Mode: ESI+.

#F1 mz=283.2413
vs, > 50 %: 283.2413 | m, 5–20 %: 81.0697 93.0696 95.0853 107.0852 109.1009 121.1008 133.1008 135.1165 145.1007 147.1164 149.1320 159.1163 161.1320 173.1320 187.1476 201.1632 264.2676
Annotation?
Tentative composition C21H31+. tR 6.0 min.
Annotated peaks: 283.2413 precursor | 201.1632 C15H21+ loss of C6H10 | 187.1476 C14H19+ loss of C7H12 | 173.1320 C13H17+ | 161.1320 C12H17+ | 159.1163 C12H15+ | 149.1320 C11H17+ | 147.1164 C11H15+ | 145.1007 C11H13+ | 135.1165 C10H15+ | 133.1008 C10H13+ | 109.1009 C8H13+ | 107.0852 C8H11+ | 95.0853 C7H11+ | 93.0696 C7H9+ | 81.0697 C6H9+

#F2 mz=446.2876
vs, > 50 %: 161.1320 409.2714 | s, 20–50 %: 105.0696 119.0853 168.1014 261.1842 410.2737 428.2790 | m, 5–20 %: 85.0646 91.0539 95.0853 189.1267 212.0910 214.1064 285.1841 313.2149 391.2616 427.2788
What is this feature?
C26H40NO5+; most likely C26H39NO5 as [M+H]+. No structure assigned. This scan alone may not settle the call. tR 5.8 min.
Annotated peaks: 428.2790 C26H38NO4+ loss of H2O | 313.2149 C21H29O2+ | 285.1841 C19H25O2+ | 261.1842 C17H25O2+ | 214.1064 C10H16NO4+ | 212.0910 C10H14NO4+ | 189.1267 C13H17O+ | 168.1014 C9H14NO2+ | 161.1320 C12H17+ | 119.0853 C9H11+ | 105.0696 C8H9+ | 95.0853 C7H11+ | 91.0539 C7H7+ | 85.0646 C5H9O+

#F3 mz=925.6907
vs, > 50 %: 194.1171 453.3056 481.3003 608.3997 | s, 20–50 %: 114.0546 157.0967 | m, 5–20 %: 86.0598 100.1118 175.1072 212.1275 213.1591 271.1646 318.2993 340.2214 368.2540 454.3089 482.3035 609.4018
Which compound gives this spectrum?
Small ions: 157.0967 C7H13N2O2+, 114.0546 C5H8NO2+, 100.1118 C6H14N+, 86.0598 C4H8NO+. Formula: undetermined. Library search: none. tR 6.0 min.

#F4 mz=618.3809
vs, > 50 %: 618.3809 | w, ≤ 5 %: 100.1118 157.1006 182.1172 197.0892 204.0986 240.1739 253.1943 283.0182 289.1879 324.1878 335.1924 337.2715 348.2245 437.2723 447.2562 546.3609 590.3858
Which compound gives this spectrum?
C30H53N5NaO7+; most likely C30H53N5O7 as [M+Na]+. No structure assigned. This scan alone may not settle the call. tR 5.9 min.
Possible structures for C30H53N5O7 [M+Na]+ (probability): Isariin B, CCCCCCC1CC(=O)NCC(=O)NC(C(C)C)C(=O)NC(CC(C)C)C(=O)NC(C)C(=O)NC(C(C)C)C(=O)O1: 13% | CCCCC(C)C1CC(=O)NCC(=O)NC(C(C)C)C(=O)NC(CC(C)C)C(=O)NC(C)C(=O)NC(C(C)C)C(=O)O1: 7% | none of these: 80%
Annotated peaks: 618.3809 precursor | 590.3858 C29H53N5NaO6+ loss of CO | 546.3609 C27H49N5NaO5+ loss of C3H4O2 | 447.2562 C21H36N4NaO5+ | 437.2723 C20H38N4NaO5+ | 289.1879 C15H26N2NaO2+ | 253.1943 C19H25+ | 240.1739 C17H22N+ | 204.0986 C10H15NNaO2+ | 197.0892 C7H14N2NaO3+ | 182.1172 C10H16NO2+ | 157.1006 C12H13+ | 100.1118 C6H14N+

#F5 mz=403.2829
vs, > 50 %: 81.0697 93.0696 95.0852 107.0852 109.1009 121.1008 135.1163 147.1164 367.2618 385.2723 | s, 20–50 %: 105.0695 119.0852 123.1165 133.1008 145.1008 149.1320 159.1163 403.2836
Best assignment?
[M+H]+ of C25H38O4; best candidate, uncertain: terpestacin, CC1=CCC2(C)C(=O)C(O)=C(C(C)CO)C2CC=C(C)C(O)CCC(C)=CCC1. tR 5.7 min.
Possible structures for C25H38O4 [M+H]+ (probability): terpestacin, CC1=CCC2(C)C(=O)C(O)=C(C(C)CO)C2CC=C(C)C(O)CCC(C)=CCC1: 51% | none of these: 49%
Annotated peaks: 403.2836 precursor | 385.2723 C25H37O3+ loss of H2O | 367.2618 C25H35O2+ loss of 2 H2O | 159.1163 C12H15+ | 149.1320 C11H17+ | 147.1164 C11H15+ | 145.1008 C11H13+ | 135.1163 C10H15+ | 133.1008 C10H13+ | 123.1165 C9H15+ | 119.0852 C9H11+ | 109.1009 C8H13+ | 107.0852 C8H11+ | 105.0695 C8H9+ | 95.0852 C7H11+ | 93.0696 C7H9+ | 81.0697 C6H9+

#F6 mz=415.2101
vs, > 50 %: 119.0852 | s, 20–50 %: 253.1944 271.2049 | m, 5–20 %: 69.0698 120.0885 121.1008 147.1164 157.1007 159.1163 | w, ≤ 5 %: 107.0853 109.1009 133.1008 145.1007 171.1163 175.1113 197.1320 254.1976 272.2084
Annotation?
Tentative composition C24H31O6+. tR 5.9 min.
Annotated peaks: 271.2049 C19H27O+ | 253.1944 C19H25+ | 159.1163 C12H15+ | 157.1007 C12H13+ | 147.1164 C11H15+ | 119.0852 C9H11+ | 109.1009 C8H13+ | 107.0853 C8H11+ | 69.0698 C5H9+

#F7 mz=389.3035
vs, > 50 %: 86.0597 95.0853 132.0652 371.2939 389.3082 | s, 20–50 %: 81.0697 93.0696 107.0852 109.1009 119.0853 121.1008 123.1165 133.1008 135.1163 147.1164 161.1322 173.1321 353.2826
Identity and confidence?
Mass differences fit H2O to 371.2939, 2 H2O to 353.2826. Small ions: 173.1321 C13H17+, 161.1322 C12H17+, 147.1164 C11H15+, 135.1163 C10H15+, 133.1008 C10H13+, 132.0652 C5H10NO3+, 123.1165 C9H15+, 119.0853 C9H11+, 109.1009 C8H13+, 107.0852 C8H11+, 95.0853 C7H11+, 93.0696 C7H9+, 86.0597 C4H8NO+, 81.0697 C6H9+. Formula: undetermined. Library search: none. tR 5.8 min.

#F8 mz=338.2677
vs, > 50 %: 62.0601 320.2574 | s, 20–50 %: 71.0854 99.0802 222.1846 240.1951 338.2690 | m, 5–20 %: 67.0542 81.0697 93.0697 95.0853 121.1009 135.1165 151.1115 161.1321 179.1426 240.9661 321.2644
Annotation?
Probably NAE 18:3;O, C20H35NO3, as [M+H]+. tR 5.9 min.
Annotated peaks: 338.2690 precursor | 321.2644 C20H35NO2+• | 320.2574 C20H34NO2+ loss of H2O | 240.1951 C14H26NO2+ loss of C6H10O | 222.1846 C14H24NO+ | 179.1426 C12H19O+ | 161.1321 C12H17+ | 151.1115 C10H15O+ | 135.1165 C10H15+ | 99.0802 C6H11O+ | 95.0853 C7H11+ | 93.0697 C7H9+ | 81.0697 C6H9+ | 71.0854 C5H11+ | 67.0542 C5H7+ | 62.0601 C2H8NO+

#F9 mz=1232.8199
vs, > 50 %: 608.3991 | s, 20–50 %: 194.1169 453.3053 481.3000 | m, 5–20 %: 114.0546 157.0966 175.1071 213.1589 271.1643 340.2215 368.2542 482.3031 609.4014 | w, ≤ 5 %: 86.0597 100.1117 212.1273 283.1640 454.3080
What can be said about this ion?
C62H110N11O14+; most likely C31H53N5O7 as [2M+NH4]+. No structure assigned. Class: Peptidomimetics. Another ion of the same compound would help confirm this. tR 5.8 min.
Annotated peaks: 340.2215 C17H30N3O4+ | 271.1643 C13H23N2O4+ | 213.1589 C11H21N2O2+ | 194.1169 C11H16NO2+ | 175.1071 C7H15N2O3+ | 157.0966 C7H13N2O2+ | 114.0546 C5H8NO2+ | 100.1117 C6H14N+ | 86.0597 C4H8NO+

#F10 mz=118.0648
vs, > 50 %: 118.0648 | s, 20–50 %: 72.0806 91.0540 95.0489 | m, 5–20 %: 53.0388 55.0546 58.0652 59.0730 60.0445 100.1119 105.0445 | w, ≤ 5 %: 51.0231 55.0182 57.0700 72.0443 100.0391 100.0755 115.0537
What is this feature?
Tentative composition C8H8N+. tR 6.0 min.

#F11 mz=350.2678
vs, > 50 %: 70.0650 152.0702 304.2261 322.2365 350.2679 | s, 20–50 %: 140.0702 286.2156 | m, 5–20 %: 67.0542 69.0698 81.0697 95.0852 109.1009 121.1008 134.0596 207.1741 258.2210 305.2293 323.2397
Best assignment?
C21H36NO3+; most likely C21H35NO3 as [M+H]+. No structure assigned. tR 5.9 min.
Annotated peaks: 350.2679 precursor | 322.2365 C19H32NO3+ loss of C2H4 | 304.2261 C19H30NO2+ loss of C2H6O | 286.2156 C19H28NO+ loss of C2H8O2 | 258.2210 C18H28N+ loss of C3H8O3 | 207.1741 C14H23O+ | 152.0702 C8H10NO2+ | 140.0702 C7H10NO2+ | 134.0596 C8H8NO+ | 109.1009 C8H13+ | 95.0852 C7H11+ | 81.0697 C6H9+ | 70.0650 C4H8N+ | 69.0698 C5H9+ | 67.0542 C5H7+

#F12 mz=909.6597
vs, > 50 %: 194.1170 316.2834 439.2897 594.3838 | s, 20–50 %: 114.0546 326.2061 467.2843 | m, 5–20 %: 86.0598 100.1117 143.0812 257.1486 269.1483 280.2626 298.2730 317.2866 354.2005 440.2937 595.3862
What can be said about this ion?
Small ions: 143.0812 C6H11N2O2+, 114.0546 C5H8NO2+, 100.1117 C6H14N+, 86.0598 C4H8NO+. Formula: undetermined. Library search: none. tR 5.7 min.

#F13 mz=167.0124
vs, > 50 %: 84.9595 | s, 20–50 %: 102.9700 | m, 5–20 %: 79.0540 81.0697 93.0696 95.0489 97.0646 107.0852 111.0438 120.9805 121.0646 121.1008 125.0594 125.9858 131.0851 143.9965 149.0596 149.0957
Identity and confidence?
Tentative composition C11H3O2+. May be an in-source fragment. tR 6.0 min.

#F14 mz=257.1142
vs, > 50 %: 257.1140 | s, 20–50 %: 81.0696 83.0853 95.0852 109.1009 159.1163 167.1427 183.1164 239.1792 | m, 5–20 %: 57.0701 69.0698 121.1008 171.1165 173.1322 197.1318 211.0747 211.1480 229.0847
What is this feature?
C14H18NaO3+; most likely C14H18O3 as [M+Na]+. No structure assigned. tR 5.8 min.
Possible structures for C14H18O3 [M+Na]+ (probability): Stiripentol, CC(C)(C)C(O)C=Cc1ccc2c(c1)OCO2: 41% | none of these: 59%
Annotated peaks: 257.1140 precursor | 183.1164 C14H15+ loss of H3NaO3 | 173.1322 C13H17+ loss of CHNaO3 | 171.1165 C13H15+ loss of CH3NaO3 | 159.1163 C12H15+ loss of C2H3NaO3 | 109.1009 C8H13+ | 95.0852 C7H11+ | 83.0853 C6H11+ | 81.0696 C6H9+ | 69.0698 C5H9+ | 57.0701 C4H9+

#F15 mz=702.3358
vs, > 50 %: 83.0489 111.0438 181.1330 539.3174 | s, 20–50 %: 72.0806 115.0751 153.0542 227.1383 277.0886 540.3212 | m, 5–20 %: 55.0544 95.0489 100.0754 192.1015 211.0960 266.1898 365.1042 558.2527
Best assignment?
Small ions: 153.0542 C8H9O3+, 115.0751 C6H11O2+, 111.0438 C6H7O2+, 100.0754 C5H10NO+, 95.0489 C6H7O+, 83.0489 C5H7O+, 72.0806 C4H10N+, 55.0544 C4H7+. Formula candidates: C40H52N3O4S2+ 0.25. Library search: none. tR 6.0 min.

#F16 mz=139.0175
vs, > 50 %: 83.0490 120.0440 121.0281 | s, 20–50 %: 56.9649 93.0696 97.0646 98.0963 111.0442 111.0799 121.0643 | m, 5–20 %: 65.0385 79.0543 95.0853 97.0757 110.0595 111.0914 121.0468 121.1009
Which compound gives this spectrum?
Small ions: 65.0385 C5H5+. Formula: undetermined. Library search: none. tR 5.9 min.

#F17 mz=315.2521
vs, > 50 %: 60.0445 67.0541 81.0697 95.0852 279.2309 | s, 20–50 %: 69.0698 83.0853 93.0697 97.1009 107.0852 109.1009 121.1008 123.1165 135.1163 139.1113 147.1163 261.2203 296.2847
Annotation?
Ion formula C18H35O4+; adduct and structure open. tR 5.8 min.
Annotated peaks: 279.2309 C18H31O2+ loss of 2 H2O | 261.2203 C18H29O+ loss of 3 H2O | 147.1163 C11H15+ | 139.1113 C9H15O+ | 135.1163 C10H15+ | 123.1165 C9H15+ | 109.1009 C8H13+ | 107.0852 C8H11+ | 97.1009 C7H13+ | 95.0852 C7H11+ | 93.0697 C7H9+ | 83.0853 C6H11+ | 81.0697 C6H9+ | 69.0698 C5H9+ | 67.0541 C5H7+

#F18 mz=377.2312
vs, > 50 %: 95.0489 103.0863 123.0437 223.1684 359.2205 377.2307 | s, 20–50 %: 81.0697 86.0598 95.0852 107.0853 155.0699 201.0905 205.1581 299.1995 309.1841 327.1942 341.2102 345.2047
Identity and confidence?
C22H33O5+; most likely C22H32O5 as [M+H]+. No structure assigned. Class: Prenol lipids. tR 5.7 min.
Annotated peaks: 377.2307 precursor | 359.2205 C22H31O4+ loss of H2O | 345.2047 C21H29O4+ loss of CH4O | 341.2102 C22H29O3+ loss of 2 H2O | 327.1942 C21H27O3+ loss of CH6O2 | 309.1841 C21H25O2+ loss of CH8O3 | 299.1995 C20H27O2+ loss of C2H6O3 | 223.1684 C14H23O2+ | 205.1581 C14H21O+ | 201.0905 C13H13O2+ | 155.0699 C8H11O3+ | 123.0437 C7H7O2+ | 107.0853 C8H11+ | 95.0852 C7H11+ | 95.0489 C6H7O+ | 81.0697 C6H9+

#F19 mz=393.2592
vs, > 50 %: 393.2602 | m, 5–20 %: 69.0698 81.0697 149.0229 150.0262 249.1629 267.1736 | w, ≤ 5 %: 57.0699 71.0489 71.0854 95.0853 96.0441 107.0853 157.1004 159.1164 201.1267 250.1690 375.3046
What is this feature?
Tentative composition C21H38NaO5+. This scan alone may not settle the call. tR 6.0 min.

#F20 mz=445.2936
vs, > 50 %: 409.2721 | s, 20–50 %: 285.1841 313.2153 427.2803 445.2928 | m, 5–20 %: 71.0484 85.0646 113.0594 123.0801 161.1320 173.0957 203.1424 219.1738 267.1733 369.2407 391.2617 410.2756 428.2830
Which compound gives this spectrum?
C27H41O5+; most likely C27H40O5 as [M+H]+. No structure assigned. tR 5.9 min.
Annotated peaks: 445.2928 precursor | 409.2721 C27H37O3+ loss of 2 H2O | 391.2617 C27H35O2+ loss of 3 H2O | 369.2407 C24H33O3+ loss of C3H8O2 | 313.2153 C21H29O2+ | 285.1841 C19H25O2+ | 267.1733 C19H23O+ | 219.1738 C15H23O+ | 203.1424 C14H19O+ | 173.0957 C12H13O+ | 161.1320 C12H17+ | 123.0801 C8H11O+ | 113.0594 C6H9O2+ | 85.0646 C5H9O+ | 71.0484 C4H7O+

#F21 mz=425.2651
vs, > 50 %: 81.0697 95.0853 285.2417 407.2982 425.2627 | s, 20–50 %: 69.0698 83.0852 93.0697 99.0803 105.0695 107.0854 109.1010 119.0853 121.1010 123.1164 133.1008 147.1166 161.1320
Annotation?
Small ions: 161.1320 C12H17+, 147.1166 C11H15+, 133.1008 C10H13+, 123.1164 C9H15+, 119.0853 C9H11+, 109.1010 C8H13+, 107.0854 C8H11+, 105.0695 C8H9+, 99.0803 C6H11O+, 95.0853 C7H11+, 93.0697 C7H9+, 83.0852 C6H11+, 81.0697 C6H9+, 69.0698 C5H9+. Formula candidates: C20H42O7P+ 0.28. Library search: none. tR 5.7 min.

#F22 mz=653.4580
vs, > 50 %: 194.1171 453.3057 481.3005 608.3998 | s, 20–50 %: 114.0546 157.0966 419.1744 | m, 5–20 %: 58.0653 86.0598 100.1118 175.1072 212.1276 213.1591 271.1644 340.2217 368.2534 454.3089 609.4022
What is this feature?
Tentative composition C33H61N6O7+. tR 5.8 min.
Annotated peaks: 608.3998 C31H54N5O7+ loss of C2H7N | 481.3005 C24H41N4O6+ | 453.3057 C23H41N4O5+ | 368.2534 C19H34N3O4+ | 340.2217 C17H30N3O4+ | 271.1644 C13H23N2O4+ | 213.1591 C11H21N2O2+ | 212.1276 C11H18NO3+ | 194.1171 C11H16NO2+ | 175.1072 C7H15N2O3+ | 157.0966 C7H13N2O2+ | 114.0546 C5H8NO2+ | 100.1118 C6H14N+ | 86.0598 C4H8NO+ | 58.0653 C3H8N+

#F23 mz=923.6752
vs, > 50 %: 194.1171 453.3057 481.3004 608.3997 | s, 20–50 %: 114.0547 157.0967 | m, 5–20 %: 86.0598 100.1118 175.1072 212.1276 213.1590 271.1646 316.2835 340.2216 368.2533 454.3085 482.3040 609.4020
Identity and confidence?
Small ions: 157.0967 C7H13N2O2+, 114.0547 C5H8NO2+, 100.1118 C6H14N+, 86.0598 C4H8NO+. Formula: undetermined. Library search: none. tR 5.8 min.

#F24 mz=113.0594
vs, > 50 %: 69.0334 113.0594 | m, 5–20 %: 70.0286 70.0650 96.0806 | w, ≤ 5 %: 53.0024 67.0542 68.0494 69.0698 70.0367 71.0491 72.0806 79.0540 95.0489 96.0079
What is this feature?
Small ions: 79.0540 C6H7+, 70.0286 C3H4NO+, 69.0334 C4H5O+. Formula: undetermined. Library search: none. tR 6.0 min.

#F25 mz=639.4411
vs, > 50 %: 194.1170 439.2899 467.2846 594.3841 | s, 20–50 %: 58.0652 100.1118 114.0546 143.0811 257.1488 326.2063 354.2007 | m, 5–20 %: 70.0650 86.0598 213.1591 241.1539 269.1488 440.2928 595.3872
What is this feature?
Tentatively Homodestcardin, CCC(C)C1NC(=O)C2C(C)CCN2C(=O)C(CC(C)C)OC(=O)CCNC(=O)C(C)N(C)C(=O)C(C(C)CC)N(C)C1=O or a related isomer (C32H55N5O7, [M+NH4]+). tR 5.7 min.
Annotated peaks: 594.3841 C30H52N5O7+ loss of C2H7N | 467.2846 C23H39N4O6+ | 439.2899 C22H39N4O5+ | 354.2007 C17H28N3O5+ | 326.2063 C16H28N3O4+ | 269.1488 C13H21N2O4+ | 257.1488 C12H21N2O4+ | 241.1539 C12H21N2O3+ | 213.1591 C11H21N2O2+ | 194.1170 C11H16NO2+ | 143.0811 C6H11N2O2+ | 114.0546 C5H8NO2+ | 100.1118 C6H14N+ | 86.0598 C4H8NO+ | 70.0650 C4H8N+ | 58.0652 C3H8N+

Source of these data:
Organism or sample type: Alternaria
MS platform: Q Exactive
Preparation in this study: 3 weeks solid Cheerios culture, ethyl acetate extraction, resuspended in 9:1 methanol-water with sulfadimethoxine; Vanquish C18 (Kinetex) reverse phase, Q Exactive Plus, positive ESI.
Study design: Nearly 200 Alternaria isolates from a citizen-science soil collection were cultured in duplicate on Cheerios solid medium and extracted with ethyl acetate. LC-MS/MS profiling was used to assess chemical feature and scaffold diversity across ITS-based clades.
Extract: ethyl acetate
Method: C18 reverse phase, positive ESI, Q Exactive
Material: fungal culture extract
Time: 3 weeks
Dataset: Chemical and Genetic Fungal Diversity
Tags: LCMS, ALTERNARIA
